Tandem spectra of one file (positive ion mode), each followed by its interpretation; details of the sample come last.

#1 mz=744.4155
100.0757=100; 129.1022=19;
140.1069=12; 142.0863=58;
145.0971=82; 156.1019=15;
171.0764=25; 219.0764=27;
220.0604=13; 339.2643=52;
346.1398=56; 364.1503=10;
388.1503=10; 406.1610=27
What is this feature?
Tentatively Nocobactin NA 10152B, CCCCCCCCCC(OC(=O)C(CCCCN(O)C(C)=O)NC(=O)c1nc(-c2ccccc2O)oc1C)C(C)C(=O)NC1CCCCN(O)C1=O or a related isomer (C38H57N5O10, [M+H]+). Elutes at 467 s.
Peak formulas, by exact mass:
- 100.0757 = C5H10NO+
- 129.1022 = C6H13N2O+
- 140.1069 = C8H14NO+
- 142.0863 = C7H12NO2+
- 145.0971 = C6H13N2O2+
- 156.1019 = C8H14NO2+
- 171.0764 = C7H11N2O3+
- 219.0764 = C11H11N2O3+
- 220.0604 = C11H10NO4+
- 339.2643 = C19H35N2O3+
- 346.1398 = C17H20N3O5+
- 364.1503 = C17H22N3O6+
- 388.1503 = C19H22N3O6+
Possible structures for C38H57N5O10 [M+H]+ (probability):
- Nocobactin NA 10152B, CCCCCCCCCC(OC(=O)C(CCCCN(O)C(C)=O)NC(=O)c1nc(-c2ccccc2O)oc1C)C(C)C(=O)NC1CCCCN(O)C1=O 0.36
- something else 0.64

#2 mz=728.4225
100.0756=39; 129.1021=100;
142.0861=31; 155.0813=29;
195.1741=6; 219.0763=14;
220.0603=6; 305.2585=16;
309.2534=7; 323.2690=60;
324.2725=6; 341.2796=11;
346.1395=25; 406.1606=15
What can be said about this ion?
Likely formula C38H57N5O9 ([M+H]+, ion C38H58N5O9+). Elutes at 467 s.
Peak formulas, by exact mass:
- 100.0756 = C5H10NO+
- 129.1021 = C6H13N2O+
- 142.0861 = C7H12NO2+
- 155.0813 = C7H11N2O2+
- 195.1741 = C13H23O+
- 219.0763 = C11H11N2O3+
- 220.0603 = C11H10NO4+
- 305.2585 = C19H33N2O+
- 309.2534 = C18H33N2O2+
- 323.2690 = C19H35N2O2+
- 341.2796 = C19H37N2O3+
- 346.1395 = C17H20N3O5+
- 406.1606 = C19H24N3O7+

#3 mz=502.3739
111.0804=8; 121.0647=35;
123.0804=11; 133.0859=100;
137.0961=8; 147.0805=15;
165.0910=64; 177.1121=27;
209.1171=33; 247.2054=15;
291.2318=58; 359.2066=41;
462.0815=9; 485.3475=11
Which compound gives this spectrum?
Tentatively CCCCCCCCCc1ccc(OCCOCCOCCOCCOCCOCCO)cc1 or a related isomer (C27H48O7, [M+NH4]+). Elutes at 468 s.
Peak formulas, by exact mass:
- 111.0804 = C7H11O+
- 121.0647 = C8H9O+
- 123.0804 = C8H11O+
- 137.0961 = C9H13O+
- 147.0805 = C10H11O+
- 165.0910 = C10H13O2+
- 209.1171 = C12H17O3+
- 247.2054 = C17H27O+
- 359.2066 = C18H31O7+
- 485.3475 = C27H49O7+ (NH3 lost)
Possible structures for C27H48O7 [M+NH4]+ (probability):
- CCCCCCCCCc1ccc(OCCOCCOCCOCCOCCOCCO)cc1 0.37
- CCCCCCC(C)(C)c1ccc(OCCOCCOCCOCCOCCOCCO)cc1 0.29
- CCC(C)CCC(CC)c1ccc(OCCOCCOCCOCCOCCOCCO)cc1 0.04
- something else 0.30

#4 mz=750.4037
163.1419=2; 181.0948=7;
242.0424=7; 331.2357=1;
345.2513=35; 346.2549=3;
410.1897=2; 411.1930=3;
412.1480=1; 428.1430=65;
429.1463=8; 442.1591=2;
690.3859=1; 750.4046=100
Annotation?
Tentative composition C38H57N5NaO9+. Elutes at 469 s.
Peak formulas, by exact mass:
- 181.0948 = C7H14N2NaO2+
- 242.0424 = C11H9NNaO4+
- 750.4046 = C38H57N5NaO9+ precursor

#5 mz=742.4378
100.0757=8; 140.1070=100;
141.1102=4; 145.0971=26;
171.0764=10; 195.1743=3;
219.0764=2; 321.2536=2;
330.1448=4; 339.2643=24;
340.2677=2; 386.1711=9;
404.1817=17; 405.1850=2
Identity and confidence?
Likely formula C39H59N5O9 ([M+H]+, ion C39H60N5O9+). A better scan would help confirm this. Elutes at 470 s.
Peak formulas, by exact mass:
- 100.0757 = C5H10NO+
- 140.1070 = C8H14NO+
- 145.0971 = C6H13N2O2+
- 171.0764 = C7H11N2O3+
- 339.2643 = C19H35N2O3+
- 386.1711 = C20H24N3O5+
- 404.1817 = C20H26N3O6+
Possible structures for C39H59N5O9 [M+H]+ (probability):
- CCCCCCCCCCCC(OC(=O)C(CCCCN(O)C(C)=O)NC(=O)c1coc(-c2ccccc2)n1)C(C)C(=O)NC1CCCCN(O)C1=O (in silico) 0.12
- Nocardimicin C, CCCCCCCCCCCC(OC(=O)C(CCCCN(O)C(C)=O)NC(=O)c1coc(-c2ccccc2O)n1)C(C)C(=O)NC1CCCCNC1=O 0.05
- something else 0.83

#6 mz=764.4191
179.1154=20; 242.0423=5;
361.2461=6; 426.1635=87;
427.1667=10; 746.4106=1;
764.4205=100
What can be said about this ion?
Likely formula C39H59N5O9 ([M+Na]+, ion C39H59N5NaO9+). A better scan would help confirm this. Elutes at 470 s.
Peak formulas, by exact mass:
- 179.1154 = C8H16N2NaO+
- 242.0423 = C11H9NNaO4+
- 764.4205 = C39H59N5NaO9+ precursor

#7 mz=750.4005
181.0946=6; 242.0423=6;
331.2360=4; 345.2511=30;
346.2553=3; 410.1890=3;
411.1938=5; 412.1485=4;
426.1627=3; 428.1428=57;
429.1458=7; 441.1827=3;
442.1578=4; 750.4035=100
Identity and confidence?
Tentative composition C38H57N5NaO9+. Elutes at 471 s.
Peak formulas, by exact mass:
- 181.0946 = C7H14N2NaO2+
- 242.0423 = C11H9NNaO4+
- 331.2360 = C18H32N2NaO2+
- 750.4035 = C38H57N5NaO9+ precursor

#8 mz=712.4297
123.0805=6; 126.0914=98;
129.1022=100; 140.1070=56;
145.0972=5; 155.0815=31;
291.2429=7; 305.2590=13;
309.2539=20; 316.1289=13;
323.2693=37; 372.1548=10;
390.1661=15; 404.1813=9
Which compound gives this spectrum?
Small ions: 145.0972 C6H13N2O2+, 140.1070 C8H14NO+, 126.0914 C7H12NO+. Elutes at 473 s.

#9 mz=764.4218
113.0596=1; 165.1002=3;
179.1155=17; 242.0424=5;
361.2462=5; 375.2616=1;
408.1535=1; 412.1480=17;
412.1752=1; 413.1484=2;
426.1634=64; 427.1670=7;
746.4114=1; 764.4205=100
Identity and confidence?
Likely formula C39H59N5O9 ([M+Na]+, ion C39H59N5NaO9+). Likely class: Carboxylic acids and derivatives. A better scan would help confirm this. Elutes at 473 s.
Peak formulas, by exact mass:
- 165.1002 = C7H14N2NaO+
- 179.1155 = C8H16N2NaO+
- 764.4205 = C39H59N5NaO9+ precursor

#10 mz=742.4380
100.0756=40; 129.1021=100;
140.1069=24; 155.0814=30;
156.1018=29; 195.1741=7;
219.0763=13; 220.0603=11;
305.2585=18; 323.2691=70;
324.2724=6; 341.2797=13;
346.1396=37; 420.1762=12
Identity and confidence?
Likely formula C39H59N5O9 ([M+H]+, ion C39H60N5O9+). Elutes at 475 s.
Peak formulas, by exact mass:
- 100.0756 = C5H10NO+
- 129.1021 = C6H13N2O+
- 140.1069 = C8H14NO+
- 155.0814 = C7H11N2O2+
- 156.1018 = C8H14NO2+
- 195.1741 = C13H23O+
- 219.0763 = C11H11N2O3+
- 220.0603 = C11H10NO4+
- 305.2585 = C19H33N2O+
- 323.2691 = C19H35N2O2+
- 341.2797 = C19H37N2O3+
- 346.1396 = C17H20N3O5+
- 420.1762 = C20H26N3O7+

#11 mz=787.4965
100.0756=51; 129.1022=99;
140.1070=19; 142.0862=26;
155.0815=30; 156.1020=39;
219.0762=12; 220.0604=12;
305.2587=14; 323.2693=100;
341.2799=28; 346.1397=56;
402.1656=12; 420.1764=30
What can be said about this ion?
Small ions: 156.1020 C8H14NO2+. Elutes at 477 s.

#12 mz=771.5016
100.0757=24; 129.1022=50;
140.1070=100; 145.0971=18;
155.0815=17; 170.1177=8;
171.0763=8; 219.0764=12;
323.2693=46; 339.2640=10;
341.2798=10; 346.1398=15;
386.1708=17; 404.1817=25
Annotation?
Small ions: 171.0763 C7H11N2O3+, 145.0971 C6H13N2O2+. Elutes at 478 s.

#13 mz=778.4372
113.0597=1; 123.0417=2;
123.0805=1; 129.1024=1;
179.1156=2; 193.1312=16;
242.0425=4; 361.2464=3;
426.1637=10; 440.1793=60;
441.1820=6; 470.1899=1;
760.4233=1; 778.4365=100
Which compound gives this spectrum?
Likely formula C40H61N5O9 ([M+Na]+, ion C40H61N5NaO9+). Another ion of the same compound would help confirm this. Elutes at 479 s.
Peak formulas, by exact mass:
- 193.1312 = C9H18N2NaO+
- 778.4365 = C40H61N5NaO9+ precursor

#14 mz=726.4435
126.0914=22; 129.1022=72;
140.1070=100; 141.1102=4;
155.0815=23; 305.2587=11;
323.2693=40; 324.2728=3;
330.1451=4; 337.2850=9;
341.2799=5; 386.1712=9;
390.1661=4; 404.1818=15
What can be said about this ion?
Likely formula C39H59N5O8 ([M+H]+, ion C39H60N5O8+). A better scan would help confirm this. Elutes at 480 s.
Peak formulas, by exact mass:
- 126.0914 = C7H12NO+
- 129.1022 = C6H13N2O+
- 140.1070 = C8H14NO+
- 155.0815 = C7H11N2O2+
- 305.2587 = C19H33N2O+
- 323.2693 = C19H35N2O2+
- 337.2850 = C20H37N2O2+
- 341.2799 = C19H37N2O3+
- 386.1712 = C20H24N3O5+
- 404.1818 = C20H26N3O6+

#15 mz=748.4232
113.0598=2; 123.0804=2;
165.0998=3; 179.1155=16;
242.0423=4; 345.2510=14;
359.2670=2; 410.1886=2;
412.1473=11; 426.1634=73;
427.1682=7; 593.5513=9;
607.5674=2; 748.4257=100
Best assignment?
Candidate ion formulas, none certain: C38H63NNaO12+ (87% of fragment height). Elutes at 480 s.

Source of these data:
Sample origin: Streptomyces sp.
Acquired on: Q Exactive
Study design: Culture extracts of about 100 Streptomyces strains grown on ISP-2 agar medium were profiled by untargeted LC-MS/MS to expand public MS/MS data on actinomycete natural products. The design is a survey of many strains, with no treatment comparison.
Preparation in this study: Strains grown 14 days at 28 C on solid ISP-2 in 96-deep-well plates, extracted with methanol by sonication, dried, redissolved in 50% methanol. Kinetex C18 UHPLC, Q Exactive, positive mode DDA.
Method: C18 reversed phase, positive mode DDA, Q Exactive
Extract: methanol
Time: 14 days
Medium: ISP-2 agar
Material: culture extract
Dataset: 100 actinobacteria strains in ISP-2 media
